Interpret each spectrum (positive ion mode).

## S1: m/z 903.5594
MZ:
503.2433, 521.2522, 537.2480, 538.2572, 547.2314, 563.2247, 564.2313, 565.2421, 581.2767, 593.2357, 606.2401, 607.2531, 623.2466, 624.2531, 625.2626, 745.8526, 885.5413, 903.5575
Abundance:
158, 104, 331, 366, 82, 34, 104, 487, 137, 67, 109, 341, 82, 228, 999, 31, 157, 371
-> Tentative composition C55H75N4O7+. Confidence 0.75. RT = 494 s.
Peaks: 521.2522: C31H37O7+; 565.2421: C33H33N4O5+; 581.2767: C34H37N4O5+; 607.2531: C35H35N4O6+; 903.5575: C55H75N4O7+ precursor

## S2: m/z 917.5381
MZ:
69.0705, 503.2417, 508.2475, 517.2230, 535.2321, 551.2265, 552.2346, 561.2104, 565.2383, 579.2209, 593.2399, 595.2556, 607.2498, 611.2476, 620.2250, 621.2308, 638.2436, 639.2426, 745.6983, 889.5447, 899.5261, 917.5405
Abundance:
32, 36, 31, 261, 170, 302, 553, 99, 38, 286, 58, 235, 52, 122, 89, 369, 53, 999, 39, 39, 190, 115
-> Tentative composition C54H77O12+. Another ion of the same compound would help confirm this. Confidence 0.71. RT = 490 s.
Peaks: 517.2230: C31H33O7+; 535.2321: C31H35O8+; 551.2265: C31H35O9+; 552.2346: C31H36O9+•; 561.2104: C32H33O9+; 579.2209: C32H35O10+; 593.2399: C33H37O10+; 595.2556: C33H39O10+; 611.2476: C33H39O11+; 621.2308: C34H37O11+; 639.2426: C34H39O12+; 917.5405: C54H77O12+ precursor

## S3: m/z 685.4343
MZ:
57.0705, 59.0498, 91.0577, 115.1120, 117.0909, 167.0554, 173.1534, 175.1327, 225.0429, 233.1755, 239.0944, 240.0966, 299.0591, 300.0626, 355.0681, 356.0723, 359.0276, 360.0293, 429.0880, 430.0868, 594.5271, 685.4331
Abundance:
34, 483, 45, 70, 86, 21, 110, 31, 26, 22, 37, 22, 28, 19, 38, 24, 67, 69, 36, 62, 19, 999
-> [M+Na]+ of C42H63O4P, probably Tris(2,4-di-tert-butylphenyl)phosphate, CC(C)(C)c1ccc(OP(=O)(Oc2ccc(C(C)(C)C)cc2C(C)(C)C)Oc2ccc(C(C)(C)C)cc2C(C)(C)C)c(C(C)(C)C)c1. Another ion of the same compound would help confirm this. Confidence 0.74. RT = 493 s.
Peaks: 57.0705: C4H9+ (piece *C(C)(C)C); 59.0498: C3H7O+; 115.1120: C7H15O+; 685.4331: C42H63NaO4P+ precursor

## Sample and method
Organism or sample type: Saxifraga stolonifera
MS platform: Orbitrap Fusion
Study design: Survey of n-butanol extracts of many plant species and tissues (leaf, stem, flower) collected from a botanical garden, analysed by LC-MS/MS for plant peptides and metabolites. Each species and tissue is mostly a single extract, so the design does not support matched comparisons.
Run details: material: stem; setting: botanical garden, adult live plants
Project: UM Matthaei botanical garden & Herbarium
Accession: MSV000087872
